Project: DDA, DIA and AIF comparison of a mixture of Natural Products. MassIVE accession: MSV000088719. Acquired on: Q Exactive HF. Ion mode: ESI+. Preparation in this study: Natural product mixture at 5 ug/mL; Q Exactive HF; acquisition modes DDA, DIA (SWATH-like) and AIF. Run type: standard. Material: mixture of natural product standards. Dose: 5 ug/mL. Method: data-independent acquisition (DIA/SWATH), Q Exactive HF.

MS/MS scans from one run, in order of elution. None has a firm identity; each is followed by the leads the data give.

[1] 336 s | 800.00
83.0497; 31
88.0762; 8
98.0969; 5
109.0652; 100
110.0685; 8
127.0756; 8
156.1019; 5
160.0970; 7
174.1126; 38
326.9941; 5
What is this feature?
Low-mass fragments fit 174.1126 C8H16NO3+, 160.0970 C7H14NO3+, 156.1019 C8H14NO2+, 127.0756 C7H11O2+, 109.0652 C7H9O+, 88.0762 C4H10NO+, 83.0497 C5H7O+.

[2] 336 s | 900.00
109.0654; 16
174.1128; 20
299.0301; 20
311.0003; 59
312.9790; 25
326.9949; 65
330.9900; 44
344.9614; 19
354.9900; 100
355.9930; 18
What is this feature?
Low-mass fragments fit 174.1128 C8H16NO3+, 109.0654 C7H9O+.

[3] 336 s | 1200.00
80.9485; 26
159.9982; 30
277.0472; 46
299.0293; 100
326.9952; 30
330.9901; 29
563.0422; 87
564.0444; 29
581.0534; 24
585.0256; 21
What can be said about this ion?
Unassigned.

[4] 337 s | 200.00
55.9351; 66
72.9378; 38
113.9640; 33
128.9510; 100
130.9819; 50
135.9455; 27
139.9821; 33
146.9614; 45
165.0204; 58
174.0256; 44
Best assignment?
Reads as inorganic or metal-containing ion.

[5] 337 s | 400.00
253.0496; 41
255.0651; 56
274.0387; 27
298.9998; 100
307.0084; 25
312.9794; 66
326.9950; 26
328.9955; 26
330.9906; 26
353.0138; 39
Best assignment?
No annotation.

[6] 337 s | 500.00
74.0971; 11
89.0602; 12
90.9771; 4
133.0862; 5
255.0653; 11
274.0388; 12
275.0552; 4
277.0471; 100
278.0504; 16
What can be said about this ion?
Low-mass fragments fit 89.0602 C4H9O2+, 74.0971 C4H12N+.

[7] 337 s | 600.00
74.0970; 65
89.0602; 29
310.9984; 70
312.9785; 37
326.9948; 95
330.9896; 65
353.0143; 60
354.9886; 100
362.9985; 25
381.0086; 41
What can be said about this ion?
Low-mass fragments fit 89.0602 C4H9O2+, 74.0970 C4H12N+.

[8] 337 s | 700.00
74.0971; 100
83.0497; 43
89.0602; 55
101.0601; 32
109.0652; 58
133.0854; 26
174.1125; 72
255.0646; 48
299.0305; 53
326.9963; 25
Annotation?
Low-mass fragments fit 174.1125 C8H16NO3+, 109.0652 C7H9O+, 101.0601 C5H9O2+, 89.0602 C4H9O2+, 83.0497 C5H7O+, 74.0971 C4H12N+.

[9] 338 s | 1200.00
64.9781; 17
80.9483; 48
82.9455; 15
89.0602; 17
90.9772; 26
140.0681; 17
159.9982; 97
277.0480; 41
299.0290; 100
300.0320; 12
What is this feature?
Low-mass fragments fit 89.0602 C4H9O2+.

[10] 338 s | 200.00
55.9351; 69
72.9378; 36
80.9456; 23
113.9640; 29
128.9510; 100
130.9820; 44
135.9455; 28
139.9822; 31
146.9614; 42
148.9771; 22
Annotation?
Reads as inorganic or metal-containing ion.

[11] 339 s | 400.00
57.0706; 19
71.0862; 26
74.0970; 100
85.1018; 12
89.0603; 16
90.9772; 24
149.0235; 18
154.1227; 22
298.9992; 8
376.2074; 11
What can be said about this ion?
Low-mass fragments fit 154.1227 C9H16NO+, 89.0603 C4H9O2+, 85.1018 C6H13+, 74.0970 C4H12N+, 71.0862 C5H11+.

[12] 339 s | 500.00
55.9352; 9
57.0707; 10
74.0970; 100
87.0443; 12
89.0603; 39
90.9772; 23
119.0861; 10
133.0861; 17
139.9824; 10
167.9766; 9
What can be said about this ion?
Low-mass fragments fit 133.0861 C6H13O3+, 119.0861 C9H11+, 89.0603 C4H9O2+, 87.0443 C4H7O2+, 74.0970 C4H12N+.

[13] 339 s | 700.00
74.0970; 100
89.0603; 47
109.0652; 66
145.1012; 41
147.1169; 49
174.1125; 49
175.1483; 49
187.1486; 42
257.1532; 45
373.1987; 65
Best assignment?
Low-mass fragments fit 174.1125 C8H16NO3+, 147.1169 C11H15+, 145.1012 C11H13+, 109.0652 C7H9O+, 89.0603 C4H9O2+, 74.0970 C4H12N+.

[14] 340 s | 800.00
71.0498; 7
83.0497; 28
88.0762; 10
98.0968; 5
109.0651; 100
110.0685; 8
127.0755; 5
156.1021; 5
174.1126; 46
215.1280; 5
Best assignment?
Low-mass fragments fit 174.1126 C8H16NO3+, 156.1021 C8H14NO2+, 127.0755 C7H11O2+, 109.0651 C7H9O+, 98.0968 C6H12N+, 88.0762 C4H10NO+, 83.0497 C5H7O+, 71.0498 C4H7O+.

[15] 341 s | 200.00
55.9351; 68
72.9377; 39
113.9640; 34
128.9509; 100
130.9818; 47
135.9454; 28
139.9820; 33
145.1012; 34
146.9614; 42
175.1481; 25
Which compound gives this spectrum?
Reads as inorganic or metal-containing ion.
